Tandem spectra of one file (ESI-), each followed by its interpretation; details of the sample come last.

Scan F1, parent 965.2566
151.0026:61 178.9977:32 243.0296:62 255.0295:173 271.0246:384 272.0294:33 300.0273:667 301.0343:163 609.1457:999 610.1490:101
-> Tentative composition C43H49O25-. Confidence 0.73. CE 27.5.
Fragment ions: 609.1457: C27H29O16- | 300.0273: C15H8O7-• | 243.0296: C13H7O5-

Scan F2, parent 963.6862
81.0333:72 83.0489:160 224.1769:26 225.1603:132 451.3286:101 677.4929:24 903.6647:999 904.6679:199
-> [M+CH3COO]- of C48H88N8O8; best candidate, uncertain: O=C1CCCCC(=O)NCCCCCCNC(=O)CCCCC(=O)NCCCCCCNC(=O)CCCCC(=O)NCCCCCCNC(=O)CCCCC(=O)NCCCCCCN1. Confidence 0.68. CE 27.5.
Chance of each structure for C48H88N8O8 [M+CH3COO]-: 0.68 O=C1CCCCC(=O)NCCCCCCNC(=O)CCCCC(=O)NCCCCCCNC(=O)CCCCC(=O)NCCCCCCNC(=O)CCCCC(=O)NCCCCCCN1 | 0.32 other
Fragment ions: 903.6647: C48H87N8O8- (loss of C2H4O2) | 225.1603: C12H21N2O2-

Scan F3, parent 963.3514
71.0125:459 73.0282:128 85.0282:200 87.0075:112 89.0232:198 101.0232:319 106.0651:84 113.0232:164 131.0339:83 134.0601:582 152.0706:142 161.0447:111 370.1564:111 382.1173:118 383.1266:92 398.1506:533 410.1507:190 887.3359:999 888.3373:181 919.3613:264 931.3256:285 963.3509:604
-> Losses from the precursor: CH4O to 931.3256, CO2 to 919.3613. CE 27.5.

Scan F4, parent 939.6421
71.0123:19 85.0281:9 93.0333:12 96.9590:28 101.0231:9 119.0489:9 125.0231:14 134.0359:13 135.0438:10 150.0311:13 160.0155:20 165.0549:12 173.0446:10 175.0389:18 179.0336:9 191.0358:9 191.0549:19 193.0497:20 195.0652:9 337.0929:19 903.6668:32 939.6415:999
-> Losses from the precursor: HCl to 903.6668. Fragments with one fitting formula: 150.0311 C6H4N3O2-. CE 27.5.

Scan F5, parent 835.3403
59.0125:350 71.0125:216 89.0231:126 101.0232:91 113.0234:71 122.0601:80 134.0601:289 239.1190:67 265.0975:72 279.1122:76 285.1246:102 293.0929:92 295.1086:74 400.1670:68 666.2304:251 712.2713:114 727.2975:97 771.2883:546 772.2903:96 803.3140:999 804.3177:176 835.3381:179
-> Tentative composition C42H51N4O14-. Confidence 0.81. CE 27.5.
Fragment ions: 835.3381: C42H51N4O14- precursor | 803.3140: C41H47N4O13- (loss of CH4O) | 771.2883: C40H43N4O12- (loss of C2H8O2) | 712.2713: C35H42N3O13- (loss of C7H9NO) | 666.2304: C33H36N3O12- (loss of C9H15NO2) | 400.1670: C24H22N3O3- | 295.1086: C17H15N2O3- | 293.0929: C17H13N2O3- | 285.1246: C16H17N2O3- | 265.0975: C16H13N2O2- | 239.1190: C15H15N2O- | 134.0601: C6H6N4-•

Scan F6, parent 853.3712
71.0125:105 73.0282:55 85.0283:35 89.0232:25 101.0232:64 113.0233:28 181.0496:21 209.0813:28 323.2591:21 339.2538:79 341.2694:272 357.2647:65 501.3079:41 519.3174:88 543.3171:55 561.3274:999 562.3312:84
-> Tentative composition C38H61O21-. Confidence 0.51. CE 27.5.
Fragment ions: 561.3274: C28H49O11- | 543.3171: C28H47O10- | 519.3174: C26H47O10- | 501.3079: C26H45O9- | 357.2647: C20H37O5- | 341.2694: C20H37O4- | 339.2538: C20H35O4-

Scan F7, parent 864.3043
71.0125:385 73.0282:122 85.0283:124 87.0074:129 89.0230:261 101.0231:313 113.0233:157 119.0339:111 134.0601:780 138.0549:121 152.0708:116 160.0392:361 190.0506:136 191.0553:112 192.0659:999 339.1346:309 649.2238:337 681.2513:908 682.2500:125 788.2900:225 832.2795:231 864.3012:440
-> Losses from the precursor: CH4O to 832.2795. CE 27.5.

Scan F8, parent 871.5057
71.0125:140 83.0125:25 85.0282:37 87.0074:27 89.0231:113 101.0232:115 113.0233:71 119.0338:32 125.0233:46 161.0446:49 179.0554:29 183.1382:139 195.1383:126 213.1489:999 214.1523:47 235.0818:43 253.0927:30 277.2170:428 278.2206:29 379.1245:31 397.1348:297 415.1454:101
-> Tentative composition C45H75O16-. CE 27.5.
Fragment ions: 415.1454: C15H27O13- | 397.1348: C15H25O12- | 277.2170: C18H29O2- | 235.0818: C9H15O7- | 213.1489: C12H21O3- | 195.1383: C12H19O2-

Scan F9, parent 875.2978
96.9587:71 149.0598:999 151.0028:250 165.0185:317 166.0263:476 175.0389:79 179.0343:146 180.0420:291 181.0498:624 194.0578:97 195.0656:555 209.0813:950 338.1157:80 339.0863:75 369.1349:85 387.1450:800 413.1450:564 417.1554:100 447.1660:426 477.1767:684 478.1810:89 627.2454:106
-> Tentative composition C42H51O20-. Confidence 0.80. CE 27.5.
Fragment ions: 627.2454: C33H39O12- | 477.1767: C24H29O10- | 447.1660: C23H27O9- | 417.1554: C22H25O8- | 413.1450: C19H25O10- | 387.1450: C21H23O7- | 369.1349: C21H21O6- | 209.0813: C11H13O4- | 195.0656: C10H11O4- | 181.0498: C9H9O4- | 180.0420: C9H8O4-• | 179.0343: C9H7O4- | 166.0263: C8H6O4-• | 165.0185: C8H5O4-

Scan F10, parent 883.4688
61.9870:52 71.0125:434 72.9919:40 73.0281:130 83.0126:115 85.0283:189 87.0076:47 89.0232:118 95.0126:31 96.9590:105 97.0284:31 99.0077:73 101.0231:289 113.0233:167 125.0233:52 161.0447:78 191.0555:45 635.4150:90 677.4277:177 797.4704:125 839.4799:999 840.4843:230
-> Losses from the precursor: CO2 to 839.4799, C3H2O3 to 797.4704. CE 27.5.

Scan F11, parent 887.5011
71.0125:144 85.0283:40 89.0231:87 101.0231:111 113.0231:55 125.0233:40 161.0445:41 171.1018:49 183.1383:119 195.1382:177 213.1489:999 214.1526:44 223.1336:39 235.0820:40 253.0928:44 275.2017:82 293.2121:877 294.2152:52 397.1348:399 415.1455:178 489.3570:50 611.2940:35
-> Tentative composition C45H75O17-. Confidence 0.55. CE 27.5.
Fragment ions: 415.1455: C15H27O13- | 397.1348: C15H25O12- | 293.2121: C18H29O3- | 275.2017: C18H27O2- | 253.0928: C9H17O8- | 235.0820: C9H15O7- | 213.1489: C12H21O3- | 195.1382: C12H19O2- | 183.1383: C11H19O2- | 171.1018: C9H15O3-

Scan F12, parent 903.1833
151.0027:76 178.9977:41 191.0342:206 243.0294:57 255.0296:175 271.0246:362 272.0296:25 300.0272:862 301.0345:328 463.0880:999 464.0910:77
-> Likely formula C39H38O22 ([M+HCOO]-, ion C40H39O24-). Confidence 0.71. CE 27.5.
Fragment ions: 463.0880: C21H19O12- | 300.0272: C15H8O7-• | 243.0294: C13H7O5- | 191.0342: C10H7O4-

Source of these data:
Source given for the study: Hemerocallis fulva
MS platform: Q Exactive
Data set: Reference metabolome of Hemerocallis fulva, several tissues, redundant spectra removed
